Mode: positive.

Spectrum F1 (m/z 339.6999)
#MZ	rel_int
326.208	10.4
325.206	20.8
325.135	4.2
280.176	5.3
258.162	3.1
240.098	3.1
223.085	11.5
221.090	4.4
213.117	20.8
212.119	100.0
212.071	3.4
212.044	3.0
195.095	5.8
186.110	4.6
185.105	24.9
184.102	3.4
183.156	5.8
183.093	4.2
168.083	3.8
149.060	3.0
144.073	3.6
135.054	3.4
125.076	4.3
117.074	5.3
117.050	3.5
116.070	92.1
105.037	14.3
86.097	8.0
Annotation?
Low-mass fragments fit 116.070 C5H10NO2+, 86.097 C5H12N+. Eluted at 222 s.

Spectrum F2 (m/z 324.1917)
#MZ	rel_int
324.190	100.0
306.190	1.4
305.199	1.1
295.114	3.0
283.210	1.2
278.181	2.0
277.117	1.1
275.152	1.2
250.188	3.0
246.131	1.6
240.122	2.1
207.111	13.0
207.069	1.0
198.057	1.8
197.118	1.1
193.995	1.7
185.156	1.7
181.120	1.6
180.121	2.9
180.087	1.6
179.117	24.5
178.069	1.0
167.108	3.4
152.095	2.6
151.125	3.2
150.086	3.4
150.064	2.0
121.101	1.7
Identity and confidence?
The ion is C16H26N3O4+. This scan alone may not settle the call. Confidence 0.96. Eluted at 223 s.
Fragment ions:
324.190: C16H26N3O4+ (precursor)
240.122: C12H18NO4+ (C4H8N2 lost)
207.111: C11H15N2O2+
197.118: C11H17O3+
185.156: C11H21O2+
179.117: C10H15N2O+
167.108: C10H15O2+
150.086: C4H12N3O3+
150.064: C7H8N3O+
121.101: C9H13+

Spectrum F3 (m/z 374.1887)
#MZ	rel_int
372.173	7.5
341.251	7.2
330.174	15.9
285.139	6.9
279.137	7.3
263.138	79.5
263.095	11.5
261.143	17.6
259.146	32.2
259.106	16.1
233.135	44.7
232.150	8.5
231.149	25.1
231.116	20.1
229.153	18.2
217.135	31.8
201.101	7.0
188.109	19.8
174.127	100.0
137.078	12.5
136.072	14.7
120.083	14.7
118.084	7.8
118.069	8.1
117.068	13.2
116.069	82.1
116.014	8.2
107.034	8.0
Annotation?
Low-mass fragments fit 116.069 C5H10NO2+. Eluted at 224 s.

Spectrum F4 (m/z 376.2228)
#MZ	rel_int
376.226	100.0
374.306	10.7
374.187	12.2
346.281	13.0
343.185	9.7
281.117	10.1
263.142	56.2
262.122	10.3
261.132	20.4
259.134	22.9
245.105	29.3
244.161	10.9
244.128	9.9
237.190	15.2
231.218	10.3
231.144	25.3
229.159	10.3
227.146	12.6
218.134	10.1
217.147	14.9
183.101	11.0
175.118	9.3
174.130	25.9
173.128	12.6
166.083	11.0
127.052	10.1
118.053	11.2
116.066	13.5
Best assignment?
Best ion formula, uncertain: C20H30N3O4+. This scan alone may not settle the call. Confidence 0.86. Eluted at 226 s.
Fragment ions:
376.226: C20H30N3O4+ (precursor)
262.122: C18H16NO+
259.134: C16H19O3+
245.105: C17H13N2+
244.128: C10H18N3O4+
229.159: C16H21O+
183.101: C10H15O3+
174.130: C12H16N+
173.128: C8H17N2O2+
166.083: C4H12N3O4+
127.052: C5H7N2O2+

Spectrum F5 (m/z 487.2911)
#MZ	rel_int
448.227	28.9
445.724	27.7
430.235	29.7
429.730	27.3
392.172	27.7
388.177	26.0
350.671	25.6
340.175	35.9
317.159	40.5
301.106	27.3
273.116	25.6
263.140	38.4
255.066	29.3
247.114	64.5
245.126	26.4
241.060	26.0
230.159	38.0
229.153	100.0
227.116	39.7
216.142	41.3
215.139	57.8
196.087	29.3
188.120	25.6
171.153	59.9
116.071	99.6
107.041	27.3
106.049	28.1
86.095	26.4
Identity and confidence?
Low-mass fragments fit 116.071 C5H10NO2+, 106.049 C3H8NO3+, 86.095 C5H12N+. Commonly read as 86.095 (leucine or isoleucine immonium), though other structures fit. Eluted at 226 s.

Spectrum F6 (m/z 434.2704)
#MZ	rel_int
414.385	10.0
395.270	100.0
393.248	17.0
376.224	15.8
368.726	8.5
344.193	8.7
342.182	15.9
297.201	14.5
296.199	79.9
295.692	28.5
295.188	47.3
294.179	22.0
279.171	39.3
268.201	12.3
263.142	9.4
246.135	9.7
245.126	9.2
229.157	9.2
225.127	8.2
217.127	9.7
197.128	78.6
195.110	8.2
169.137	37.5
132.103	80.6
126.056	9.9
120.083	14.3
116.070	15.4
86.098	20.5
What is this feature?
Low-mass fragments fit 132.103 C6H14NO2+, 116.070 C5H10NO2+, 86.098 C5H12N+. Commonly read as 86.098 (leucine or isoleucine immonium), though other structures fit. Eluted at 230 s.

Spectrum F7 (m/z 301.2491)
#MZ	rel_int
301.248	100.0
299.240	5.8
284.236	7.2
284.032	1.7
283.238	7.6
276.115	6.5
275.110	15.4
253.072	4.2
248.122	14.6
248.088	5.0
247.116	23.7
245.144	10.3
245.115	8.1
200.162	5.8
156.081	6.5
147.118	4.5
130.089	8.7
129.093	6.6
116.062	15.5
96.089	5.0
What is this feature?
Best ion formula, uncertain: C16H33N2O3+. This scan alone may not settle the call. Eluted at 232 s.

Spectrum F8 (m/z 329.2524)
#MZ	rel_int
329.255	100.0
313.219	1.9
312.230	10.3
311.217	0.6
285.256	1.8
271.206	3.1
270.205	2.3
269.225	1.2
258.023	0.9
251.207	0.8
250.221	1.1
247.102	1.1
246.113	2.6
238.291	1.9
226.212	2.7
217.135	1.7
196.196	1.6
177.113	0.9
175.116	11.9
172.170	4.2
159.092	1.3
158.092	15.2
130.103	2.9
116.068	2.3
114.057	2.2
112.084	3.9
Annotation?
Likely formula C16H32N4O3 ([M+H]+, ion C16H33N4O3+). This scan alone may not settle the call. Confidence 0.91. Eluted at 235 s.
Fragment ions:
329.255: C16H33N4O3+ (precursor)
313.219: C15H29N4O3+ (CH4 lost)
312.230: C16H30N3O3+ (NH3 lost)
270.205: C15H28NO3+ (CH5N3 lost)
269.225: C15H29N2O2+ (CH4N2O lost)
251.207: C10H27N4O3+ (C6H6 lost)
172.170: C10H22NO+
159.092: C10H11N2+
158.092: C6H12N3O2+
Structure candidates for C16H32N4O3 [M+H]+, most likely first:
C10:0 N-Acyl Arginine, CCCCCCCCCC(=O)NC(CCCNC(=N)N)C(=O)O (in silico): 10%
something else: 90%

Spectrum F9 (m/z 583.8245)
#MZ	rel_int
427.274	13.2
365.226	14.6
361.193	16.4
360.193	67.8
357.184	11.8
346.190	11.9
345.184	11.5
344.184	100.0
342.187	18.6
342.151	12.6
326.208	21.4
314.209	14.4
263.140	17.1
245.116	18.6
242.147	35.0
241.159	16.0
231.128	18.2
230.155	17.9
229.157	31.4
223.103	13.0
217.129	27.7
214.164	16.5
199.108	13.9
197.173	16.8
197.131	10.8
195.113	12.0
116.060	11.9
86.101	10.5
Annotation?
Not annotated. Eluted at 238 s.

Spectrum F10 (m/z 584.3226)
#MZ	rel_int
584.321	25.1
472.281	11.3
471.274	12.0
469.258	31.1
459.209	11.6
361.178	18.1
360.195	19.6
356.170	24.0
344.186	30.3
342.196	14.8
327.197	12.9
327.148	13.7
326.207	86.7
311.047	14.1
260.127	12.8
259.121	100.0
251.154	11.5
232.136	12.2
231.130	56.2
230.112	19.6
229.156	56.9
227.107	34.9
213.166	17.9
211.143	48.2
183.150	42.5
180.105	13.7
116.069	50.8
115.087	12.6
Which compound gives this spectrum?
Low-mass fragments fit 116.069 C5H10NO2+, 115.087 C5H11N2O+. Eluted at 240 s.

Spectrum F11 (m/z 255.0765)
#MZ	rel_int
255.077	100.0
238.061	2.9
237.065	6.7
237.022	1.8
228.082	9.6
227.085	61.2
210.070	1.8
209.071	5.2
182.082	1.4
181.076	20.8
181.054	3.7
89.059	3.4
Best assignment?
The ion is C14H11N2O3+. This scan alone may not settle the call. Eluted at 243 s.

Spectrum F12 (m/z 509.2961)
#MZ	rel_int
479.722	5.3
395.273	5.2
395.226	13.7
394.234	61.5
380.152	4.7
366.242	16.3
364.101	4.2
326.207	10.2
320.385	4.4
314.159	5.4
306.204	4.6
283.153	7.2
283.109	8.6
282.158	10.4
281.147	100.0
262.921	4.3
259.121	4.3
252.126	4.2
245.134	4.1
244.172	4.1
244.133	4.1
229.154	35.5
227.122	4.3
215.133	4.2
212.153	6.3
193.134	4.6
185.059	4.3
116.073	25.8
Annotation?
Formula candidates: C30H41N2O5+ (score 0.16, explains 87%). Eluted at 245 s.

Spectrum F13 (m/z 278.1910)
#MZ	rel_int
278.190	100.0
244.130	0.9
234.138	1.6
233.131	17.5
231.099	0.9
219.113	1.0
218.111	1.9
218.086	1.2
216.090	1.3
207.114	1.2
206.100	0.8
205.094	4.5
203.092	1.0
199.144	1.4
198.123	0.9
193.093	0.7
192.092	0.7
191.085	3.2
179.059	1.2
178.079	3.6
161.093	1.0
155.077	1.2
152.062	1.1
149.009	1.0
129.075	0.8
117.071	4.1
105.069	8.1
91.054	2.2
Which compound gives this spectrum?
The ion is C20H24N+. This scan alone may not settle the call. Confidence 0.93. Eluted at 245 s.
Fragment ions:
278.190: C20H24N+ (precursor)
233.131: C18H17+ (C2H7N lost)
207.114: C16H15+ (C4H9N lost)
191.085: C15H11+ (C5H13N lost)
117.071: C9H9+
105.069: C8H9+
91.054: C7H7+

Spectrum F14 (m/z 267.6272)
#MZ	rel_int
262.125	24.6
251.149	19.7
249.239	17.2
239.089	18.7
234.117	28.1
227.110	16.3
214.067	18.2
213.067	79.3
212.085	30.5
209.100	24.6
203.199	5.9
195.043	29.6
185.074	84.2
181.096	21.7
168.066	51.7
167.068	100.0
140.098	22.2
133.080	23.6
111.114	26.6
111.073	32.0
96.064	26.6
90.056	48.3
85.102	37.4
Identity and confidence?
Unknown. Eluted at 246 s.

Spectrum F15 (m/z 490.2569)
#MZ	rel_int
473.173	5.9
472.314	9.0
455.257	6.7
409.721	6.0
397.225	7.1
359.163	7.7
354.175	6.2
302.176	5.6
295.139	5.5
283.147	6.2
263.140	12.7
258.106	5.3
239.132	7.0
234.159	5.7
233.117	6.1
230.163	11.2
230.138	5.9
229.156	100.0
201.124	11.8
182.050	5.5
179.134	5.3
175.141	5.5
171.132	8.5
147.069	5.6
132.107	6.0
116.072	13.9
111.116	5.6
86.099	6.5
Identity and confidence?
Low-mass fragments fit 116.072 C5H10NO2+, 111.116 C8H15+. Eluted at 246 s.

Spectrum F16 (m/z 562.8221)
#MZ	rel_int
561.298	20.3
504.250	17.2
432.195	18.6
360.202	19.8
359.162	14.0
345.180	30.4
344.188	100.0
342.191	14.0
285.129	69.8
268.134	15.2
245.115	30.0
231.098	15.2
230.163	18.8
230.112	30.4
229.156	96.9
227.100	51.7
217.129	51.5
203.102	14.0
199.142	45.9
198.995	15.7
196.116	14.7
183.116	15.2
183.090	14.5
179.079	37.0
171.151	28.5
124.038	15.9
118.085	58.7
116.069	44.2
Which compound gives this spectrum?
Low-mass fragments fit 118.085 C5H12NO2+, 116.069 C5H10NO2+. Eluted at 246 s.

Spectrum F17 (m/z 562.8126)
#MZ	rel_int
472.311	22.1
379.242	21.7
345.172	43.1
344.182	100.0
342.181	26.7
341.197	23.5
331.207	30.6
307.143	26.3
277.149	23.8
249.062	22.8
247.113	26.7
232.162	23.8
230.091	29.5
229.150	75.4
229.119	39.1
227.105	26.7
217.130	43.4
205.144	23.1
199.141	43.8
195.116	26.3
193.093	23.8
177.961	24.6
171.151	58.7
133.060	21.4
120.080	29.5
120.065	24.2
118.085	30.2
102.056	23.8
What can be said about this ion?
Low-mass fragments fit 120.065 C4H10NO3+, 118.085 C5H12NO2+, 102.056 C4H8NO2+. Eluted at 250 s.

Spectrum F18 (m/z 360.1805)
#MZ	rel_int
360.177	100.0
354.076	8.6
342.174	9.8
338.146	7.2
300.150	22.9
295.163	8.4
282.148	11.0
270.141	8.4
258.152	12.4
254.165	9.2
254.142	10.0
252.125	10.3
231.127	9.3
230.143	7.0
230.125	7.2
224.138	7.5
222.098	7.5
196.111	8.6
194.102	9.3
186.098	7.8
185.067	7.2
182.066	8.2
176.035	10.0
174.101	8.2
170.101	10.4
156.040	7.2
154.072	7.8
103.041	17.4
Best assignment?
Best ion formula, uncertain: C20H26NO5+. This scan alone may not settle the call. Eluted at 251 s.

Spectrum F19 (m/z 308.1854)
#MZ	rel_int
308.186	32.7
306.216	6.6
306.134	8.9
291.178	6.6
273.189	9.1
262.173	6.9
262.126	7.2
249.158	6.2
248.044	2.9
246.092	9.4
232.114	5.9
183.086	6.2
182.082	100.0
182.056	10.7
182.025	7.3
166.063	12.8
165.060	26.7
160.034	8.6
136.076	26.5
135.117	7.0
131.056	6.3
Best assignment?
[M+H]+ of C17H25NO4; a weak lead is Tyr-C8:0, CCCCCCCC(=O)NC(Cc1ccc(O)cc1)C(=O)O or something close to it. Class: Carboxylic acids and derivatives. Confidence 0.59. Eluted at 255 s.
Fragment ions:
308.186: C17H26NO4+ (precursor)
182.082: C9H12NO3+
136.076: C8H10NO+
135.117: C10H15+
Structure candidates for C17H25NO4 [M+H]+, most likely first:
Tyr-C8:0, CCCCCCCC(=O)NC(Cc1ccc(O)cc1)C(=O)O: 13%
CCCCCCCC(=O)NC(Cc1ccccc1O)C(=O)O (in silico): 3%
something else: 84%

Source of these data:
Sample origin: Staphylococcus epidermidis
Acquired on: maXis
Study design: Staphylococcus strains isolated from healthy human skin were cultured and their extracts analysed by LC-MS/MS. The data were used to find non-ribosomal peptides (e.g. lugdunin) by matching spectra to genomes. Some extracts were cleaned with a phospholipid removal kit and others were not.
This injection: material: bacterial culture supernatant extract; extract: methanol; medium: Tryptic Soy Broth; setting: healthy human skin isolate
Study: Staphylococcus healthy skin isolates
Accession: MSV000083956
